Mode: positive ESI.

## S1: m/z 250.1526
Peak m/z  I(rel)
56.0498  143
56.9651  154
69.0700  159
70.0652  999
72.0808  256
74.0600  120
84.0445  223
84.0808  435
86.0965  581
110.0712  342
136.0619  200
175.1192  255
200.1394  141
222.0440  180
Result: Low-mass fragments fit 110.0712 C5H8N3+, 86.0965 C5H12N+, 84.0808 C5H10N+, 84.0445 C4H6NO+, 74.0600 C3H8NO+, 72.0808 C4H10N+, 70.0652 C4H8N+, 69.0700 C5H9+, 56.0498 C3H6N+. Commonly read as 110.0712 (histidine immonium), 86.0965 (leucine or isoleucine immonium), 84.0808 (lysine or pipecolate immonium), though other structures fit. Formula: undetermined. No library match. It comes off at 75 s.

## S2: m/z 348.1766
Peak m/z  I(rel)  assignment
60.0447  446  C2H6NO+
62.0603  188  C2H8NO+
70.0652  457  C4H8N+
72.0808  226  C4H10N+
74.0601  487  C3H8NO+
84.0445  417  C4H6NO+
84.0808  245  C5H10N+
86.0964  999  C5H12N+
102.0550  226  C4H8NO2+
126.0549  409  C6H8NO2+
132.1019  305  C6H14NO2+
171.0765  286  C7H11N2O3+
189.0872  579  C7H13N2O4+
217.0820  926  C8H13N2O5+
Result: Tentatively Thr-Asp-Ile, CCC(C)C(NC(=O)C(CC(=O)O)NC(=O)C(N)C(C)O)C(=O)O or a related isomer (C14H25N3O7, [M+H]+). Class: Polypeptides. It comes off at 81 s.
Ranked candidates for C14H25N3O7 [M+H]+: Thr-Asp-Ile, CCC(C)C(NC(=O)C(CC(=O)O)NC(=O)C(N)C(C)O)C(=O)O (0.29) | Thr-Asp-Leu, CC(C)CC(NC(=O)C(CC(=O)O)NC(=O)C(N)C(C)O)C(=O)O (0.10) | something else (0.61)

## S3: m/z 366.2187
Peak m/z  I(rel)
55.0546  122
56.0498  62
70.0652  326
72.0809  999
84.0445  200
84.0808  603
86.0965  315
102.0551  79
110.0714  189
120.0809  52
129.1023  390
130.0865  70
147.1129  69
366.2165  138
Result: Low-mass fragments fit 147.1129 C6H15N2O2+, 130.0865 C6H12NO2+, 129.1023 C6H13N2O+, 120.0809 C8H10N+, 110.0714 C5H8N3+, 102.0551 C4H8NO2+, 86.0965 C5H12N+, 84.0808 C5H10N+, 84.0445 C4H6NO+, 72.0809 C4H10N+, 70.0652 C4H8N+, 56.0498 C3H6N+, 55.0546 C4H7+. Commonly read as 110.0714 (histidine immonium), 86.0965 (leucine or isoleucine immonium), 84.0808 (lysine or pipecolate immonium), though other structures fit. Formula: undetermined. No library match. It comes off at 87 s.

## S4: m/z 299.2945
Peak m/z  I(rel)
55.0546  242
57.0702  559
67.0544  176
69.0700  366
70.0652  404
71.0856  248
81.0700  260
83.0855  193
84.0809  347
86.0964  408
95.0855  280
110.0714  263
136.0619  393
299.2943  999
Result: Low-mass fragments fit 95.0855 C7H11+, 86.0964 C5H12N+, 84.0809 C5H10N+, 83.0855 C6H11+, 81.0700 C6H9+, 71.0856 C5H11+, 70.0652 C4H8N+, 69.0700 C5H9+, 67.0544 C5H7+, 57.0702 C4H9+, 55.0546 C4H7+. Commonly read as 86.0964 (leucine or isoleucine immonium), 84.0809 (lysine or pipecolate immonium), 70.0652 (proline immonium), though other structures fit. Formula: undetermined. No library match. It comes off at 87 s.

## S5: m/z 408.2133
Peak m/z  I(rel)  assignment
70.0652  310  C4H8N+
72.0808  61  C4H10N+
84.0444  232  C4H6NO+
84.0808  91  C5H10N+
86.0964  643  C5H12N+
102.0550  132  C4H8NO2+
120.0808  999  C8H10N+
136.0758  55  C8H10NO+
166.0863  197  C9H12NO2+
197.1286  99  C10H17N2O2+
215.1390  169  C10H19N2O3+
243.1340  149  C11H19N2O4+
249.1234  170  C13H17N2O3+
277.1183  188  C14H17N2O4+
Result: Tentatively Glu-Ile-Phe, CCC(C)C(NC(=O)C(N)CCC(=O)O)C(=O)NC(Cc1ccccc1)C(=O)O or a related isomer (C20H29N3O6, [M+H]+). Class: Polypeptides. It comes off at 140 s.
Ranked candidates for C20H29N3O6 [M+H]+: Glu-Phe-Ile, CCC(C)C(NC(=O)C(Cc1ccccc1)NC(=O)C(N)CCC(=O)O)C(=O)O (0.10) | Glu-Ile-Phe, CCC(C)C(NC(=O)C(N)CCC(=O)O)C(=O)NC(Cc1ccccc1)C(=O)O (0.07) | something else (0.83)

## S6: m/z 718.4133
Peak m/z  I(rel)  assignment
56.0498  87  C3H6N+
70.0652  999  C4H8N+
72.0808  267  C4H10N+
84.0444  121  C4H6NO+
84.0808  185  C5H10N+
86.0964  546  C5H12N+
120.0808  412  C8H10N+
129.1022  141  C6H13N2O+
157.0972  136  C7H13N2O2+
167.0815  216  C8H11N2O2+
185.0921  178  C8H13N2O3+
280.1656  124  C14H22N3O3+
298.1760  82  C14H24N3O4+
472.2766  204  C21H38N5O7+
Result: Ion C35H56N7O9+, likely [M+H]+ of C35H55N7O9; structure open. It comes off at 143 s.

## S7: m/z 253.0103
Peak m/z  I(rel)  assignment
58.9953  49  C2H3S+
67.0544  26
70.0652  81
72.0808  32
84.0809  76
86.0964  50
120.0809  73
129.1022  31
164.0164  55  C8H6NOS+ (C2H3NOS lost)
177.0118  999  C8H5N2OS+ (C2H4OS lost)
207.9887  149  C9H6NOS2+ (CH3NO lost)
225.0153  107  C9H9N2OS2+ (CO lost)
235.9836  110  C10H6NO2S2+ (NH3 lost)
253.0100  596  precursor
Result: [M+H]+ of C10H8N2O2S2; best candidate, uncertain: Oc1ccc2nc(C3=NC(O)CS3)sc2c1. Class: Benzothiazoles. It comes off at 144 s.
Ranked candidates for C10H8N2O2S2 [M+H]+: Oc1ccc2nc(C3=NC(O)CS3)sc2c1 (0.60) | Oc1cccc2sc(C3=NC(O)CS3)nc12 (in silico) (0.03) | something else (0.37)

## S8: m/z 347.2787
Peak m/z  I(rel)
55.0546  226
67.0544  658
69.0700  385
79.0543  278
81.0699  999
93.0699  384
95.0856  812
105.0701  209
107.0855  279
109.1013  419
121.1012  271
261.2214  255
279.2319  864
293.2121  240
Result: Low-mass fragments fit 121.1012 C9H13+, 109.1013 C8H13+, 107.0855 C8H11+, 105.0701 C8H9+, 95.0856 C7H11+, 93.0699 C7H9+, 81.0699 C6H9+, 79.0543 C6H7+, 69.0700 C5H9+, 67.0544 C5H7+, 55.0546 C4H7+. Formula: undetermined. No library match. It comes off at 164 s.

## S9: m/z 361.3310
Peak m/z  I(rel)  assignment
57.0338  515  C3H5O+
57.0702  999  C4H9+
59.0494  113  C3H7O+
67.0543  114  C5H7+
69.0700  149  C5H9+
71.0856  739  C5H11+
75.0441  140  C3H7O2+
81.0699  118  C6H9+
85.1012  410  C6H13+
89.0597  364
91.0542  120  C7H7+
101.0598  384  C5H9O2+
119.0703  280  C5H11O3+
137.0808  391  C5H13O4+
Result: Tentatively 1-hexadecoxy-3-(2-hydroxyethoxy)propan-2-ol, CCCCCCCCCCCCCCCCOCC(O)COCCO or a related isomer (C21H44O4, [M+H]+). It comes off at 199 s.
Ranked candidates for C21H44O4 [M+H]+: 1-hexadecoxy-3-(2-hydroxyethoxy)propan-2-ol, CCCCCCCCCCCCCCCCOCC(O)COCCO (0.36) | 3-(2-hexadecoxyethoxy)propane-1,2-diol, CCCCCCCCCCCCCCCCOCCOCC(O)CO (0.07) | something else (0.57)

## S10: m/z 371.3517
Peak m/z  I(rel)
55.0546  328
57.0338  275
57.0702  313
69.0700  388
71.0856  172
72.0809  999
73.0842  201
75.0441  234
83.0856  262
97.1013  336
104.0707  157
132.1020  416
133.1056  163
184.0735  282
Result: Low-mass fragments fit 132.1020 C6H14NO2+, 104.0707 C4H10NO2+, 97.1013 C7H13+, 83.0856 C6H11+, 75.0441 C3H7O2+, 72.0809 C4H10N+, 71.0856 C5H11+, 69.0700 C5H9+, 57.0702 C4H9+, 57.0338 C3H5O+, 55.0546 C4H7+. Formula: undetermined. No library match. It comes off at 210 s.

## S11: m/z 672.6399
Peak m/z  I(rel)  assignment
55.0546  184  C4H7+
57.0703  150  C4H9+
58.0654  159  C3H8N+
67.0544  252  C5H7+
69.0701  229  C5H9+
72.0809  266  C4H10N+
81.0699  289  C6H9+
84.0809  234  C5H10N+
95.0855  261  C7H11+
112.1121  156  C7H14N+
296.2951  382  C19H38NO+
320.2948  909  C21H38NO+
322.3105  999  C21H40NO+
672.6399  938  precursor
Result: Tentative composition C43H82N3O2+. It comes off at 220 s.
Ranked candidates for C43H81N3O2 [M+H]+: CCCCCC=CCC=CCCCCCCCC(=O)NCCCCNCCCNC(=O)CCCCCCCC=CCCCCCCCC (in silico) (0.19) | something else (0.81)

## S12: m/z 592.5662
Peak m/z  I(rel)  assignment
55.0547  37
56.0500  50  C3H6N+
67.0544  62  C5H7+
79.0543  34
81.0700  66  C6H9+
82.0652  195  C5H8N+
93.0698  38
95.0854  51  C7H11+
96.0807  32
250.2534  48  C17H32N+
262.2532  999  C18H32N+
264.2690  88  C18H34N+
280.2635  100  C18H34NO+
574.5576  101  C38H72NO2+ (H2O lost)
Result: Tentatively the lipid Cer 38:2;O2 (C38H73NO3, [M+H]+). It comes off at 258 s.

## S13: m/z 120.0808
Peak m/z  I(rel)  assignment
53.0390  13
56.0498  387  C3H6N+ (C5H4 lost)
57.0338  21
60.0447  23
72.0809  14
74.0601  621
84.0444  27
91.0542  50  C7H7+ (CH3N lost)
93.0699  101  C7H9+ (HCN lost)
102.0550  148
103.0543  519  C8H7+ (NH3 lost)
113.9636  15
118.0654  12
120.0808  999  precursor
Result: Composition C8H10N+; not identified further. It comes off at 359 s.

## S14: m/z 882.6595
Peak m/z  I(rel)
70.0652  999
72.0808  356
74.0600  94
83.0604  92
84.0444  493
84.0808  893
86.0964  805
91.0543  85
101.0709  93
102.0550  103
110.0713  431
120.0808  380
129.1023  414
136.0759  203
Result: Low-mass fragments fit 136.0759 C8H10NO+, 129.1023 C6H13N2O+, 120.0808 C8H10N+, 110.0713 C5H8N3+, 102.0550 C4H8NO2+, 101.0709 C4H9N2O+, 91.0543 C7H7+, 86.0964 C5H12N+, 84.0808 C5H10N+, 84.0444 C4H6NO+, 83.0604 C4H7N2+, 74.0600 C3H8NO+, 72.0808 C4H10N+, 70.0652 C4H8N+. Commonly read as 136.0759 (tyrosine immonium), 120.0808 (phenylalanine immonium), 110.0713 (histidine immonium), though other structures fit. Formula: undetermined. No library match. It comes off at 360 s.

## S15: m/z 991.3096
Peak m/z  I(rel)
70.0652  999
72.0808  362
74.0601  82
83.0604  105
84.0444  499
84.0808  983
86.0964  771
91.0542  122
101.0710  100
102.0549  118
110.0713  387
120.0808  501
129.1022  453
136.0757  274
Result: Low-mass fragments fit 136.0757 C8H10NO+, 129.1022 C6H13N2O+, 120.0808 C8H10N+, 110.0713 C5H8N3+, 102.0549 C4H8NO2+, 101.0710 C4H9N2O+, 91.0542 C7H7+, 86.0964 C5H12N+, 84.0808 C5H10N+, 84.0444 C4H6NO+, 83.0604 C4H7N2+, 74.0601 C3H8NO+, 72.0808 C4H10N+, 70.0652 C4H8N+. Commonly read as 136.0757 (tyrosine immonium), 120.0808 (phenylalanine immonium), 110.0713 (histidine immonium), though other structures fit. Formula: undetermined. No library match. It comes off at 360 s.

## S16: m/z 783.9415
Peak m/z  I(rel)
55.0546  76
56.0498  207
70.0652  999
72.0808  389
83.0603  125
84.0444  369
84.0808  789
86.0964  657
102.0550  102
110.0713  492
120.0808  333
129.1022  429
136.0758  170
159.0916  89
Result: Low-mass fragments fit 159.0916 C10H11N2+, 136.0758 C8H10NO+, 129.1022 C6H13N2O+, 120.0808 C8H10N+, 110.0713 C5H8N3+, 102.0550 C4H8NO2+, 86.0964 C5H12N+, 84.0808 C5H10N+, 84.0444 C4H6NO+, 83.0603 C4H7N2+, 72.0808 C4H10N+, 70.0652 C4H8N+, 56.0498 C3H6N+, 55.0546 C4H7+. Commonly read as 136.0758 (tyrosine immonium), 120.0808 (phenylalanine immonium), 110.0713 (histidine immonium), though other structures fit. Formula: undetermined. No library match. It comes off at 366 s.

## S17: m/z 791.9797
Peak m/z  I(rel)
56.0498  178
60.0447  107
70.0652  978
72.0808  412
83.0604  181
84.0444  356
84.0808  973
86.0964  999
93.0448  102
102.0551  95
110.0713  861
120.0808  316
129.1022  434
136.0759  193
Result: Low-mass fragments fit 136.0759 C8H10NO+, 129.1022 C6H13N2O+, 120.0808 C8H10N+, 110.0713 C5H8N3+, 102.0551 C4H8NO2+, 93.0448 C5H5N2+, 86.0964 C5H12N+, 84.0808 C5H10N+, 84.0444 C4H6NO+, 83.0604 C4H7N2+, 72.0808 C4H10N+, 70.0652 C4H8N+, 60.0447 C2H6NO+, 56.0498 C3H6N+. Commonly read as 136.0759 (tyrosine immonium), 120.0808 (phenylalanine immonium), 110.0713 (histidine immonium), though other structures fit. Formula: undetermined. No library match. It comes off at 366 s.

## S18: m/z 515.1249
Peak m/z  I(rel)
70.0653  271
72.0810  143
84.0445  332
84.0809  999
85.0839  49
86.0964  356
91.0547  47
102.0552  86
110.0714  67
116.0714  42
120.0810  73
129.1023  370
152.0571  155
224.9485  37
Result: Low-mass fragments fit 129.1023 C6H13N2O+, 120.0810 C8H10N+, 110.0714 C5H8N3+, 102.0552 C4H8NO2+, 86.0964 C5H12N+, 84.0809 C5H10N+, 84.0445 C4H6NO+, 72.0810 C4H10N+, 70.0653 C4H8N+. Commonly read as 86.0964 (leucine or isoleucine immonium), 84.0809 (lysine or pipecolate immonium), 84.0445 (glutamate or glutamine fragment), though other structures fit. Ranked ion formulas (unconfirmed): C19H23N4O13+ (score 0.26, explains 82%). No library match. It comes off at 376 s.

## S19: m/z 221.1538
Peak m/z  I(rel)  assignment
67.0544  478  C5H7+
79.0543  417  C6H7+
81.0699  659  C6H9+
91.0543  431  C7H7+
93.0699  358  C7H9+
95.0855  749  C7H11+
104.1070  999
105.0700  586  C8H9+
107.0492  389  C7H7O+
109.1012  363  C8H13+
119.0855  568  C9H11+
147.1170  493  C11H15+ (C3H6O2 lost)
174.9855  383
221.1544  519  precursor
Result: Composition C14H21O2+; not identified further. It comes off at 399 s.

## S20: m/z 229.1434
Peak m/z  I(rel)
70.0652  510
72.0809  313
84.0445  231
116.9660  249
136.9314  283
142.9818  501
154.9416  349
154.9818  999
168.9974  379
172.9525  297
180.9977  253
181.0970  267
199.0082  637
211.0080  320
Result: Low-mass fragments fit 72.0809 C4H10N+, 70.0652 C4H8N+. Commonly read as 70.0652 (proline immonium), though other structures fit. Formula: undetermined. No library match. It comes off at 416 s.

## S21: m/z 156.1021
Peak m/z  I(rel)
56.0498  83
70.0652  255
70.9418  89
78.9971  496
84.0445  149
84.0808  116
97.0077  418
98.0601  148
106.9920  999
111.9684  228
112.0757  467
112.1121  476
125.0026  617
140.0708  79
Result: Composition C8H14NO2+; not identified further. Much of the strong signal is not assigned to this ion. It comes off at 436 s.

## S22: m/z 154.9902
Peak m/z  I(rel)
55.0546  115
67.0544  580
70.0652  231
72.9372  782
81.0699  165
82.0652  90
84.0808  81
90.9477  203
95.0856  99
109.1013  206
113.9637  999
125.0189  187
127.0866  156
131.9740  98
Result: Likely iron adduct ion: FeC4H7N2O+. It comes off at 450 s.

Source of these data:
Sample origin: Mus musculus
Instrument: Q Exactive
Study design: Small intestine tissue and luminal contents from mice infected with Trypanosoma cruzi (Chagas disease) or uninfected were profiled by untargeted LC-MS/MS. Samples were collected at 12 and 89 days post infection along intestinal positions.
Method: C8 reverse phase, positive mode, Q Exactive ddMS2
Material: small intestine tissue
Time: 89 days post infection
Health: healthy
Distance from anus: 25 cm
Treatment: uninfected control
Setting: jejunum
Study: Mice GIMap Small-Intestine Positive
